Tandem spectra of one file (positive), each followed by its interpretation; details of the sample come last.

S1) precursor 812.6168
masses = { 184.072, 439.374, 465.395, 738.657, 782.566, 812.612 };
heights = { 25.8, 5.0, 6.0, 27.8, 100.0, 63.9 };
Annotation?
Best ion formula, uncertain: C46H87NO8P+. Confidence 0.51. RT 575 s.

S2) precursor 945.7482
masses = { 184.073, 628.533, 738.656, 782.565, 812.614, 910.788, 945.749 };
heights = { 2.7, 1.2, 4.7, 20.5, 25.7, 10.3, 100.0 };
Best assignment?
Best ion formula, uncertain: C59H102NaO7+. Another ion of the same compound would help confirm this. RT 575 s.

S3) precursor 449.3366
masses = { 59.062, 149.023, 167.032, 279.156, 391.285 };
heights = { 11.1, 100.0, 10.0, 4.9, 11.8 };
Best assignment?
Best ion formula, uncertain: C24H50O5P+. Possibly formed in the source. RT 576 s.

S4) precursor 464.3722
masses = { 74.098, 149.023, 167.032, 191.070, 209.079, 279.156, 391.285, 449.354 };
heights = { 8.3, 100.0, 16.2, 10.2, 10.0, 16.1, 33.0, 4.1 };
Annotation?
Likely Didecyl phthalate, CCCCCCCCCCOC(=O)c1ccccc1C(=O)OCCCCCCCCCC or a close isomer (C28H46O4, [M+NH4]+). Class: Benzene and substituted derivatives. Confidence 0.75. RT 577 s.

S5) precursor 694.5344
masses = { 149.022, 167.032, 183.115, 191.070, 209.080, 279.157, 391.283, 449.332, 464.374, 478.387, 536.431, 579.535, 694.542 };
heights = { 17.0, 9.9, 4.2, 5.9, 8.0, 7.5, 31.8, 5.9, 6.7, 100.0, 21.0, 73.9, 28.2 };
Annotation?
Best ion formula, uncertain: C37H77NO8P+. This scan alone may not settle the call. RT 577 s.

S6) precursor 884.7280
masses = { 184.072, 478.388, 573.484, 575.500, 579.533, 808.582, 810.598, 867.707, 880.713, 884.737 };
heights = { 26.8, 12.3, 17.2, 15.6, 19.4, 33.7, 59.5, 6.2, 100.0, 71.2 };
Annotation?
Composition C55H98NO7+; not identified further. This scan alone may not settle the call. Some main peaks are unassigned, so the spectrum may be mixed. RT 578 s.

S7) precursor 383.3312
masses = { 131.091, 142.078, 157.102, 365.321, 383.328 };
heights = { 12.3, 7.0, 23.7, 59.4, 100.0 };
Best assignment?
Neutral losses: H2O to 365.321. Best ion formula, uncertain: C27H43O+. Class: Steroids and steroid derivatives. Confidence 0.90. RT 579 s.
Chance of each structure for C27H42O [M+H]+: CC(C)CCCC(C)C1CCC2C3=CC=C4CC(O)CCC4(C)C3=CCC21C: 0.17; CC(C)CCCC(C)C1CCC2C3C=CC4=CC(O)CCC4(C)C3C=CC12C: 0.05; CC(C)CCCC(C)C1CC=C2C3=C(C=CC21C)C1(C)CCC(O)CC1CC3: 0.05; cholesta-4,6,8(14)-trien-3beta-ol, CC(C)CCCC(C)C1CCC2=C3C=CC4=CC(O)CCC4(C)C3CCC21C: 0.04; something else: 0.69

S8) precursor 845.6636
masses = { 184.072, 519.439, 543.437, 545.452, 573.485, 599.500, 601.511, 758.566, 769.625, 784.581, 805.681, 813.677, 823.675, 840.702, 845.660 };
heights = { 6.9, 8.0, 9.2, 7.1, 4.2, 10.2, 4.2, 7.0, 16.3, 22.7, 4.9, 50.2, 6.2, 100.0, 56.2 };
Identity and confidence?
Best ion formula, uncertain: C53H90NaO6+. RT 580 s.

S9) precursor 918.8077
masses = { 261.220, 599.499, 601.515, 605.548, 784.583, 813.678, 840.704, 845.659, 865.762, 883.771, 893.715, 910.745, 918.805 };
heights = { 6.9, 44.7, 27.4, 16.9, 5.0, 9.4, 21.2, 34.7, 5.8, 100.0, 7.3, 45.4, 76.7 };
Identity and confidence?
Neutral losses: H2O + NH3 to 883.771. Best ion formula, uncertain: C57H108NO7+. RT 580 s.

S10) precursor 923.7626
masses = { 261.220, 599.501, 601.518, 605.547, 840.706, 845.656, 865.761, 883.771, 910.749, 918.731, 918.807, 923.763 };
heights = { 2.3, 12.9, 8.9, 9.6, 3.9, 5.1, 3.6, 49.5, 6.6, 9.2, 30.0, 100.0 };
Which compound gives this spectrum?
Best ion formula, uncertain: C57H104NaO7+. RT 580 s.

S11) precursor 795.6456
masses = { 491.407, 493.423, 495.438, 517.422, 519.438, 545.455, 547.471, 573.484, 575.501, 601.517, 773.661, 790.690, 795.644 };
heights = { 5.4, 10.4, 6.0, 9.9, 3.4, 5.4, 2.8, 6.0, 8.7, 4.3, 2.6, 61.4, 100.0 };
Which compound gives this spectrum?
Best ion formula, uncertain: C49H88NaO6+. RT 582 s.

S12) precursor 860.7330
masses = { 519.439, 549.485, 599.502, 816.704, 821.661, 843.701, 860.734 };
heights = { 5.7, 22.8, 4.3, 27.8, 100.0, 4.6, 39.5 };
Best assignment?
Best ion formula, uncertain: C53H98NO7+. This spectrum alone may not be enough to confirm it. Some main peaks are unassigned, so the spectrum may be mixed. RT 584 s.

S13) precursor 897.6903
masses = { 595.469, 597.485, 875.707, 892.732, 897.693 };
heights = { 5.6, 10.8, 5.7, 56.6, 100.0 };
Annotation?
Composition C57H94NaO6+; not identified further. RT 585 s.

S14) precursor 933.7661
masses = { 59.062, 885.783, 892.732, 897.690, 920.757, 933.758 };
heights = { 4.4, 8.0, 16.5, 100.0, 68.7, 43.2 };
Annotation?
Best ion formula, uncertain: C59H101N2O6+. Another ion of the same compound would help confirm this. RT 586 s.

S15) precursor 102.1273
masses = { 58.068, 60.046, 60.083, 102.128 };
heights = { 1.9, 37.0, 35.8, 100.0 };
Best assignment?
Best ion formula, uncertain: C6H16N+. RT 586 s.

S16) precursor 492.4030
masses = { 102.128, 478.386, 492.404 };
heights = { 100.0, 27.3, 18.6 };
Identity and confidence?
Best ion formula, uncertain: C30H54NO4+. Confidence 0.50. RT 587 s.

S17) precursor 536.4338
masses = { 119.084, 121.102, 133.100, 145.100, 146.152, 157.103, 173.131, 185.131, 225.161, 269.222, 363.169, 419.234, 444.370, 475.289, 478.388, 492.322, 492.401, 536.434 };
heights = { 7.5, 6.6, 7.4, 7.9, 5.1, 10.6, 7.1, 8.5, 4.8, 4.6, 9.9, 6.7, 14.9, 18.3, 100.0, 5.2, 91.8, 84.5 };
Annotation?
Low-mass fragments fit 173.131 C13H17+, 145.100 C11H13+, 133.100 C10H13+. Formula: undetermined. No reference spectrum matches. RT 587 s.

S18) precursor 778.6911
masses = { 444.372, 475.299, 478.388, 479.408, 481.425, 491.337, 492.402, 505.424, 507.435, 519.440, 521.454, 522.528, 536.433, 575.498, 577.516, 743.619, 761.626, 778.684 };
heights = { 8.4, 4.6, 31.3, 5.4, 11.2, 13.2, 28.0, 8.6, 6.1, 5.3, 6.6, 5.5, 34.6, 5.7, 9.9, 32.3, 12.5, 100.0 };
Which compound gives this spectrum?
Best ion formula, uncertain: C48H92NO6+. Confidence 0.77. RT 587 s.

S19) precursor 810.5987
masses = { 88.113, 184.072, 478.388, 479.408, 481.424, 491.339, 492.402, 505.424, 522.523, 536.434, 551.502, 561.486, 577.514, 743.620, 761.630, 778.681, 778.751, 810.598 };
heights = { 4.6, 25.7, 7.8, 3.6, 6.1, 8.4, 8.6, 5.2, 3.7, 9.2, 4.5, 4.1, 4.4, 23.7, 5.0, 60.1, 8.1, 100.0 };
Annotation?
Composition C46H85NO8P+; not identified further. RT 588 s.

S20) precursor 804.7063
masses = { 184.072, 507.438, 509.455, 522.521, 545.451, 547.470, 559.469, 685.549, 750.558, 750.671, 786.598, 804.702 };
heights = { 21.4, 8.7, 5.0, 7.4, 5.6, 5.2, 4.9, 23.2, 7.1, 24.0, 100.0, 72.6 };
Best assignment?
Neutral losses: 3 H2O to 750.671. Best ion formula, uncertain: C50H94NO6+. RT 589 s.

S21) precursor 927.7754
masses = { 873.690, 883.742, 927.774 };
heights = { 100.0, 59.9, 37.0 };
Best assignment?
Best ion formula, uncertain: C57H103N2O7+. Another ion of the same compound would help confirm this. Some main peaks are unassigned, so the spectrum may be mixed. RT 590 s.

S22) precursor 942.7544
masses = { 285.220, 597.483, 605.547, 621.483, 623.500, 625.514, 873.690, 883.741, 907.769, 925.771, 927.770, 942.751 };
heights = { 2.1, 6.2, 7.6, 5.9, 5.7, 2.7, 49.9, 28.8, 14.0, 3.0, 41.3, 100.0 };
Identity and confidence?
Best ion formula, uncertain: C61H100NO6+. Confidence 0.72. RT 591 s.

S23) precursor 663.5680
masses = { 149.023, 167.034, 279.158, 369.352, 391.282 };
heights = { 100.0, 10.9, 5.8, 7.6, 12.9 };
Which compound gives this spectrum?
Likely formula C45H74O3 ([M+H]+, ion C45H75O3+). Class: Steroids and steroid derivatives. Confidence 0.94. RT 591 s.

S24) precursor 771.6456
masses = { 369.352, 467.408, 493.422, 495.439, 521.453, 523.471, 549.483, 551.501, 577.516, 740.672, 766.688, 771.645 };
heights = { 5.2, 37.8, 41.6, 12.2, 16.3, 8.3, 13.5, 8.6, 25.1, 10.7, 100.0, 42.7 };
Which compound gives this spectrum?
Best ion formula, uncertain: C47H88NaO6+. Another ion of the same compound would help confirm this. Confidence 0.80. RT 592 s.

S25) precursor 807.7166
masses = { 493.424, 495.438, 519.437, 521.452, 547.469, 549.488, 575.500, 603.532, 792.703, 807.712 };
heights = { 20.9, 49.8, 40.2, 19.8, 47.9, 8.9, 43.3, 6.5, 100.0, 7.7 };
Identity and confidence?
Best ion formula, uncertain: C49H95N2O6+. Another ion of the same compound would help confirm this. Confidence 0.57. RT 592 s.

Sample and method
Sample origin: Homo sapiens
Study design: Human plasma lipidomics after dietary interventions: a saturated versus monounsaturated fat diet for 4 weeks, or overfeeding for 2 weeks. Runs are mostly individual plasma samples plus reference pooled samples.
Material: plasma
Dataset: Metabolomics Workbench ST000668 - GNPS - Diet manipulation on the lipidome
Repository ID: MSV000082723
